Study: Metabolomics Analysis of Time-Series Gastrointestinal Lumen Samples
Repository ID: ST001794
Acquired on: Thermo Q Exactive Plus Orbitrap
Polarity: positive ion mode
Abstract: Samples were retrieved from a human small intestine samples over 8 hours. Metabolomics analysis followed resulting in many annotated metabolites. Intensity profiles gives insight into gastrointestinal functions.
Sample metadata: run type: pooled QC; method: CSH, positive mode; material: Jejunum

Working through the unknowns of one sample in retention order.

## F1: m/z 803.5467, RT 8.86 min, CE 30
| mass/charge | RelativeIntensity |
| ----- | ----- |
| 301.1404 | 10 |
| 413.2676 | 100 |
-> Ion formula probably C48H76NaO8+.
Annotated peaks: 413.2676 C24H38NaO4+

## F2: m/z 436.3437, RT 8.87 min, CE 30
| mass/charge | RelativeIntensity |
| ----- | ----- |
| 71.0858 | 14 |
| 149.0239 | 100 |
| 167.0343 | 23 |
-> Ion C26H46NO4+, likely [M+NH4]+ of C26H42O4; structure open. Likely class: Benzene and substituted derivatives.
Possible structures for C26H42O4 [M+NH4]+ (probability): Dinonyl phthalate, CCCCCCCCCOC(=O)c1ccccc1C(=O)OCCCCCCCCC, p=0.11 | Octyl decyl phthalate, CCCCCCCCCCOC(=O)c1ccccc1C(=O)OCCCCCCCC, p=0.05 | 1-O-heptyl 2-O-undecyl benzene-1,2-dicarboxylate, CCCCCCCCCCCOC(=O)c1ccccc1C(=O)OCCCCCCC, p=0.04 | bis(2-ethylheptyl) benzene-1,2-dicarboxylate, CCCCCC(CC)COC(=O)c1ccccc1C(=O)OCC(CC)CCCCC, p=0.03 | none of these, p=0.77
Annotated peaks: 167.0343 C8H7O4+ | 149.0239 C8H5O3+ | 71.0858 C5H11+

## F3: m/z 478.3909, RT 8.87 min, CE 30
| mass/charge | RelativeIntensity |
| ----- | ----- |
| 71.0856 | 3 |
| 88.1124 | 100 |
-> Ion formula probably C29H52NO4+.
Annotated peaks: 88.1124 C5H14N+

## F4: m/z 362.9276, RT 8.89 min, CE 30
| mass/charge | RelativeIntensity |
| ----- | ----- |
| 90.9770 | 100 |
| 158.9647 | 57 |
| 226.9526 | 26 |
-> Reads as inorganic or metal-containing ion.

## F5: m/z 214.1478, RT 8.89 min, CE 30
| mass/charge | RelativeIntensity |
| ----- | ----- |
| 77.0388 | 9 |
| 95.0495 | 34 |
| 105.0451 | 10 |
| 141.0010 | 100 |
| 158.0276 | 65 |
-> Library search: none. No confident formula. The spectrum may be mixed.

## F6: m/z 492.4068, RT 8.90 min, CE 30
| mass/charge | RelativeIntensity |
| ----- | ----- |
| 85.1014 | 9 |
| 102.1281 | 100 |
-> Ion formula probably C30H54NO4+.
Annotated peaks: 85.1014 C6H13+

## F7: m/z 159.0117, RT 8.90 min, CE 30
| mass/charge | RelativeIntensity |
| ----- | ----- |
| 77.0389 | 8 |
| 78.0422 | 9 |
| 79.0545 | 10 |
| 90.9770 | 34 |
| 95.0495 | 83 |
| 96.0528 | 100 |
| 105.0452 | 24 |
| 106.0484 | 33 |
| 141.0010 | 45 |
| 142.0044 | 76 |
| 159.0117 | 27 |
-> The ion is C6H7O3S+. Some main peaks are unassigned, so the spectrum may be mixed. The spectrum may be mixed.

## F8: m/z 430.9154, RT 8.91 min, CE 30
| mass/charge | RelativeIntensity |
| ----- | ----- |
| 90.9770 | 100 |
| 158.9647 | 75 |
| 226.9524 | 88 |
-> Reads as salt cluster ion (C6H6O12Na7+).
